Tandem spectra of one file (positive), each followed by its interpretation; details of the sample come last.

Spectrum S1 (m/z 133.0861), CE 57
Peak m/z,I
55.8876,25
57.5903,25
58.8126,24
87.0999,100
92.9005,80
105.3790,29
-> Ion formula probably C6H13O3+. A better scan would help confirm this. Some main peaks are unassigned, so the spectrum may be mixed. The spectrum may be mixed. Elutes at 1.6 min.

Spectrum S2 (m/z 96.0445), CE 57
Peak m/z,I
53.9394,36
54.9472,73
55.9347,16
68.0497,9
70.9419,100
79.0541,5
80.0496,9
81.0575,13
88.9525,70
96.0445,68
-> Ion formula probably C5H6NO+. Another ion of the same compound would help confirm this. Some main peaks are unassigned, so the spectrum may be mixed. The spectrum may be mixed. Elutes at 2.3 min.

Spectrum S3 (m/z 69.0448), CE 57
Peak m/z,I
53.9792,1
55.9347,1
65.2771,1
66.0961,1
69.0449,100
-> Ion formula probably C3H5N2+. Elutes at 4.4 min.

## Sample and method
Source given for the study: Eggerthella lenta
Mass spectrometer: Thermo Q Exactive HF hybrid Orbitrap
Sample: time point: TP3; time: 44; material: Bacterial culture supernatant
Study: Time course 3: Growth of Eggerthella lenta in defined media with some samples receiving 13C6 stable isotope labeled arginine (intracellular samples)
Repository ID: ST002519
